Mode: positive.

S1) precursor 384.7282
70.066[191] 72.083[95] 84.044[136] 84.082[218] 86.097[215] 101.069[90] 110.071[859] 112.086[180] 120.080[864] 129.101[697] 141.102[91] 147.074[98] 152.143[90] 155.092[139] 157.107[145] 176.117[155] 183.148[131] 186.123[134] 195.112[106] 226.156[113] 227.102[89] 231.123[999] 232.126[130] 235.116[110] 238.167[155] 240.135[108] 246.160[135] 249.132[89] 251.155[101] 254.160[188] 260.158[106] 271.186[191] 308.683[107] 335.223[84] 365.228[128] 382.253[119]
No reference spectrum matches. Formula: undetermined. By mass alone: 157.107 C6H13N4O+, 120.080 C8H10N+, 112.086 C5H10N3+, 86.097 C5H12N+, 84.044 C4H6NO+. Possible markers: 120.080 (phenylalanine immonium), 86.097 (leucine or isoleucine immonium). Observed at 3.4 min.

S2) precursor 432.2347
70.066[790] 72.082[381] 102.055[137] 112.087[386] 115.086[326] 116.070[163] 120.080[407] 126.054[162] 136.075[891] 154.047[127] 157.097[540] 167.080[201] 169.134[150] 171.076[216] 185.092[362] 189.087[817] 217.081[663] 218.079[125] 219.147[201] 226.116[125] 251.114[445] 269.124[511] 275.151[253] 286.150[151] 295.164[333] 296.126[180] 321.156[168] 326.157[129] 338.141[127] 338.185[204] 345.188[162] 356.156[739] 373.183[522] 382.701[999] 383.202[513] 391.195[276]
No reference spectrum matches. Formula: undetermined. By mass alone: 120.080 C8H10N+, 116.070 C5H10NO2+, 115.086 C5H11N2O+, 102.055 C4H8NO2+, 70.066 C4H8N+. Possible markers: 120.080 (phenylalanine immonium), 70.066 (proline immonium). Observed at 3.4 min.

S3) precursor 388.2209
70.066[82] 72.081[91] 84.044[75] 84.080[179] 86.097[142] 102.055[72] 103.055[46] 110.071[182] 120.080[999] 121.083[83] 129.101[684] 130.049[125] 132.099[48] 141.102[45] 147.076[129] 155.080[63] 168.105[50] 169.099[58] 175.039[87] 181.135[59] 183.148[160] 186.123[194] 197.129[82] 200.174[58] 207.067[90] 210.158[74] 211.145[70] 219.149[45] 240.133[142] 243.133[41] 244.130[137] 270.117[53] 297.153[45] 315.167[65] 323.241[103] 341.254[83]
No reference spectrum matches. Formula: undetermined. By mass alone: 147.076 C5H11N2O3+, 130.049 C5H8NO3+, 120.080 C8H10N+, 84.080 C5H10N+, 72.081 C4H10N+. Possible markers: 120.080 (phenylalanine immonium), 84.080 (lysine or pipecolate immonium). Observed at 3.4 min.

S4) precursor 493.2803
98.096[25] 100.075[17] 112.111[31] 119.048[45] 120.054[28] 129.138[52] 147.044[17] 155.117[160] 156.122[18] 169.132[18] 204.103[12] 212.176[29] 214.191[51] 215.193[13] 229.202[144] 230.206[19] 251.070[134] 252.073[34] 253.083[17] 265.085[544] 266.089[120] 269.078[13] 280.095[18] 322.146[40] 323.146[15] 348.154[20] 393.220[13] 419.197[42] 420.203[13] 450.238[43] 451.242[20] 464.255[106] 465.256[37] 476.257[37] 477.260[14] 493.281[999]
Fragment formulas: 265.085 C17H13O3+, 229.202 C11H25N4O+, 155.117 C8H15N2O+. [M+H]+ of C28H36N4O4; a weak lead is O=C1C2c3cc(ccc3OC2c2ccc(O)cc2)C2CC(O)=NCCCN1CCCCNCCCN2 or something close to it. (p = 0.51). Observed at 3.4 min.
Candidates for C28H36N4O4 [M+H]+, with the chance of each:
O=C1C2c3cc(ccc3OC2c2ccc(O)cc2)C2CC(O)=NCCCN1CCCCNCCCN2 35%
O=C1CC2NCCCNCCCCN(CCCN1)C(=O)C=Cc1ccc(O)c(c1)Oc1ccc2cc1 12%
O=C1CC2NCCCNCCCCN(CCCN1)C(=O)C1c3c(cccc32)OC1c1ccc(O)cc1 11%
O=C1CC2NCCCCNCCCN(CCCN1)C(=O)C1c3cc2ccc3OC1c1ccc(O)cc1 6%
other 36%

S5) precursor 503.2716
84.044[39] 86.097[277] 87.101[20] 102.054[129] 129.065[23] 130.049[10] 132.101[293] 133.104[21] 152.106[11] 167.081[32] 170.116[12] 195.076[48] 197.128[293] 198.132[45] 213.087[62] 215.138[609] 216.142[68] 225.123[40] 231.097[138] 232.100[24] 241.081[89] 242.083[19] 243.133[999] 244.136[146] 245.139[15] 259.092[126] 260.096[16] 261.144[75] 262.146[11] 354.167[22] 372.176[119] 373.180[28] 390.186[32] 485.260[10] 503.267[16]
Main product ions: 243.133 C11H19N2O4+, 231.097 C9H15N2O5+, 215.138 C10H19N2O3+, 197.128 C10H17N2O2+, 132.101 C6H14NO2+, 86.097 C5H12N+. [M+H]+ of C22H38N4O9; a weak lead is CC(C)CC(N)C(=O)NC(CCC(=O)O)C(=O)NC(CCC(=O)O)C(=O)NC(CC(C)C)C(=O)O or something close to it. Class: Polypeptides. (p = 0.52). Observed at 3.4 min.
Candidates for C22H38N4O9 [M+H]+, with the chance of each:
CC(C)CC(N)C(=O)NC(CCC(=O)O)C(=O)NC(CCC(=O)O)C(=O)NC(CC(C)C)C(=O)O 34%
other 66%

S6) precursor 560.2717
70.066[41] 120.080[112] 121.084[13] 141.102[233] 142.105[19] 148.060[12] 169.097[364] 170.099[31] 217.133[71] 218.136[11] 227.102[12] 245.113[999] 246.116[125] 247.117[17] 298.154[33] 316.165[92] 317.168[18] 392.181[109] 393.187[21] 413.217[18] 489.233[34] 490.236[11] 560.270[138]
Fragment formulas: 245.113 C10H17N2O5+, 169.097 C8H13N2O2+, 141.102 C7H13N2O+. Likely CC(N)C(=O)N1CCCC1C(=O)NC(Cc1ccccc1)C(=O)N1CCCC1C(=O)NC(CCC(=O)O)C(=O)O or a close isomer (C27H37N5O8, [M+H]+). (p = 0.78). Observed at 3.4 min.
Candidates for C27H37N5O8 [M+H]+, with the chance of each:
CC(N)C(=O)N1CCCC1C(=O)NC(Cc1ccccc1)C(=O)N1CCCC1C(=O)NC(CCC(=O)O)C(=O)O 78%
other 22%

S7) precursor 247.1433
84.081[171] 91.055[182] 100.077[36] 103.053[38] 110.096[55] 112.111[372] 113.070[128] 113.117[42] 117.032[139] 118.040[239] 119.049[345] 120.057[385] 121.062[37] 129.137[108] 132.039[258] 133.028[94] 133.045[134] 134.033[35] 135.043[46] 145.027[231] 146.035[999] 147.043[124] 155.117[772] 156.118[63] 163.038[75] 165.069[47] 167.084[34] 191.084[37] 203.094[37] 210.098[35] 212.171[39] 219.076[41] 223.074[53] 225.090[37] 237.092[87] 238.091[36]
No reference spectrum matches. Tentative formulas, best first: C14H19N2O2+ (78% of fragment height). Under C14H19N2O2+: fragments: 155.117 C8H15N2O+, 145.027 C9H5O2+, 119.049 C8H7O+, 112.111 C7H14N+. Observed at 3.4 min.

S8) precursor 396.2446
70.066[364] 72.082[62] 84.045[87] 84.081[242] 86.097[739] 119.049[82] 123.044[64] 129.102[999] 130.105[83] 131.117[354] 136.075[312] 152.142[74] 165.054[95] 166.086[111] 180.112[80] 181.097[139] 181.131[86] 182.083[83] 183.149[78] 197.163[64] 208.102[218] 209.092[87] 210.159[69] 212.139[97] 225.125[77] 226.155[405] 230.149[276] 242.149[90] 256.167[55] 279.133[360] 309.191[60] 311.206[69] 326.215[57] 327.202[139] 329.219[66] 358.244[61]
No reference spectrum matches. Formula: undetermined. By mass alone: 152.142 C10H18N+, 123.044 C7H7O2+, 86.097 C5H12N+, 84.081 C5H10N+. Possible markers: 86.097 (leucine or isoleucine immonium), 84.081 (lysine or pipecolate immonium). Observed at 3.5 min.

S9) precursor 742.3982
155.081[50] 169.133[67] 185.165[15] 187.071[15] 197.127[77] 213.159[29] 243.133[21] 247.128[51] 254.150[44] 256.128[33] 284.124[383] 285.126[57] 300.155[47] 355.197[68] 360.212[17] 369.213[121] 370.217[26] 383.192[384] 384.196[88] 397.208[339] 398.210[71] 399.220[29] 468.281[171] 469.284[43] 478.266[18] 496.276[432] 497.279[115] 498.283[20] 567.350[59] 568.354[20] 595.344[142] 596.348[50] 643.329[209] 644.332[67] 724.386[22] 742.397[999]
Assigned ions: 643.329 C28H47N6O11+, 397.208 C18H29N4O6+. [M+H]+ of C33H55N7O12; a weak lead is CCC(C)C(NC(=O)C(CCC(=O)O)NC(=O)CNC(=O)C1CCCN1C(=O)C(N)C(C)C)C(=O)NC(C(=O)NC(CCC(=O)O)C(=O)O)C(C)C or something close to it. (p = 0.62). Observed at 3.5 min.
Candidates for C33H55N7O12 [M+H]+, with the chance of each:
CCC(C)C(NC(=O)C(CCC(=O)O)NC(=O)CNC(=O)C1CCCN1C(=O)C(N)C(C)C)C(=O)NC(C(=O)NC(CCC(=O)O)C(=O)O)C(C)C 62%
CC(C)CC(NC(=O)C(CCC(=O)O)NC(=O)CNC(=O)C1CCCN1C(=O)C(N)C(C)C)C(=O)NC(C(=O)NC(CCC(=O)O)C(=O)O)C(C)C (in silico) 3%
other 35%

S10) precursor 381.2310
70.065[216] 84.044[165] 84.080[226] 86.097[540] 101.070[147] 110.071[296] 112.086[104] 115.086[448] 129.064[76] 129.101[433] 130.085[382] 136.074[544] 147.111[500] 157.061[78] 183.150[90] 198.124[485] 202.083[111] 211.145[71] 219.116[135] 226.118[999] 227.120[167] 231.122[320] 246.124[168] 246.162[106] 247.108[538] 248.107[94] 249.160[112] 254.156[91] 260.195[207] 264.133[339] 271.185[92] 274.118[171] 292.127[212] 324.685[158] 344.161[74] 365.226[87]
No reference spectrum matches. Formula: undetermined. By mass alone: 147.111 C6H15N2O2+, 115.086 C5H11N2O+, 110.071 C5H8N3+, 86.097 C5H12N+, 84.080 C5H10N+. Possible markers: 110.071 (histidine immonium), 86.097 (leucine or isoleucine immonium), 84.080 (lysine or pipecolate immonium). Observed at 3.5 min.

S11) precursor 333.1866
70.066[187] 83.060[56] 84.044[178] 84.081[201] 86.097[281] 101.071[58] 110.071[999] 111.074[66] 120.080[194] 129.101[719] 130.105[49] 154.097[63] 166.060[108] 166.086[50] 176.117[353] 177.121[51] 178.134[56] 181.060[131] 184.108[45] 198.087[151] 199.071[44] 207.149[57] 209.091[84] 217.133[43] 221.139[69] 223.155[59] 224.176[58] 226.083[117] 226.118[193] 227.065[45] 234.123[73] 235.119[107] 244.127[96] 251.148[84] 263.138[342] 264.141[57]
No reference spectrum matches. Formula: undetermined. By mass alone: 120.080 C8H10N+, 101.071 C4H9N2O+, 86.097 C5H12N+, 84.081 C5H10N+, 84.044 C4H6NO+. Possible markers: 120.080 (phenylalanine immonium), 86.097 (leucine or isoleucine immonium), 84.081 (lysine or pipecolate immonium). Observed at 3.5 min.

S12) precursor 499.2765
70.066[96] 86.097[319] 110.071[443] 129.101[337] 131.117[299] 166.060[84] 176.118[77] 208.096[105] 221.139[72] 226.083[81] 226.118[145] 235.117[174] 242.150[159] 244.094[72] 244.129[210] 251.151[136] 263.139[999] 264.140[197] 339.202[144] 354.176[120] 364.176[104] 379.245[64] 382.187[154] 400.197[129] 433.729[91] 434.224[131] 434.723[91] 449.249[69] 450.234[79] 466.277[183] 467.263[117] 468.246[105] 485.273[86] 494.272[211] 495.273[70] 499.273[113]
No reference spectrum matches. Formula: undetermined. By mass alone: 110.071 C5H8N3+, 86.097 C5H12N+, 70.066 C4H8N+. Possible markers: 110.071 (histidine immonium), 86.097 (leucine or isoleucine immonium). Observed at 3.5 min.

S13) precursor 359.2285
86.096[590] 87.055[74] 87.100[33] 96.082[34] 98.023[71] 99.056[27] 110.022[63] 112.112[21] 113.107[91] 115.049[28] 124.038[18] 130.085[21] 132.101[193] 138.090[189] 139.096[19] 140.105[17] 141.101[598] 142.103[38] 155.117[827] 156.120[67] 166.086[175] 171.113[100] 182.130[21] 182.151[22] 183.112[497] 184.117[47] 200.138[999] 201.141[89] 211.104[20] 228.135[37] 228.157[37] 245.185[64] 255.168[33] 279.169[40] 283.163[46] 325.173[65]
Main product ions: 200.138 C9H18N3O2+, 155.117 C8H15N2O+. C16H31N4O5+; most likely C16H30N4O5 as [M+H]+. No structure assigned. (p = 1.00). Observed at 3.5 min.
Candidates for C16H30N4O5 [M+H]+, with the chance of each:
Asn-Leu-Leu, CC(C)CC(NC(=O)C(CC(C)C)NC(=O)C(N)CC(N)=O)C(=O)O 30%
other 70%

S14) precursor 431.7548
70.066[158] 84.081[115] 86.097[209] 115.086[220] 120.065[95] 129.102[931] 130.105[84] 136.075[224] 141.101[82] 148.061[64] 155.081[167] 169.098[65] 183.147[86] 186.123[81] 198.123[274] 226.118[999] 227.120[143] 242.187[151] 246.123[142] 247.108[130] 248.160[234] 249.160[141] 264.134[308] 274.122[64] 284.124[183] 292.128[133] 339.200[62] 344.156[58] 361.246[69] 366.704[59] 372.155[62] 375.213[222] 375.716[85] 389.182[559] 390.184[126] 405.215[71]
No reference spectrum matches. Formula: undetermined. By mass alone: 120.065 C4H10NO3+, 115.086 C5H11N2O+, 86.097 C5H12N+, 84.081 C5H10N+, 70.066 C4H8N+. Possible markers: 86.097 (leucine or isoleucine immonium), 70.066 (proline immonium). Observed at 3.5 min.

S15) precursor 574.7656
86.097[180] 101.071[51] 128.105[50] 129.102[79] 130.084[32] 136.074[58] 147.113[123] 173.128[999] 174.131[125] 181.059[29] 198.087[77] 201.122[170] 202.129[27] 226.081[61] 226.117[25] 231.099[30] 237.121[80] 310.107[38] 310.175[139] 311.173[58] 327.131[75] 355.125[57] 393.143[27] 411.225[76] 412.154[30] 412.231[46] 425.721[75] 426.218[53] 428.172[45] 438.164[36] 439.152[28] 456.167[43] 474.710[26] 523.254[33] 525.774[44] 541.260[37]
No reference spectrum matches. Formula: undetermined. By mass alone: 129.102 C6H13N2O+, 101.071 C4H9N2O+, 86.097 C5H12N+. Possible markers: 86.097 (leucine or isoleucine immonium). Observed at 3.6 min.

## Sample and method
Source given for the study: food metagenome
Instrument: maXis
Sample: method: C18 RP-UHPLC, Bruker maXis Impact Q-TOF, positive mode LC-MS/MS; extract: ethanol; material: food and beverage
Study: Global Foodomics dataset 3500
Tags: food
MassIVE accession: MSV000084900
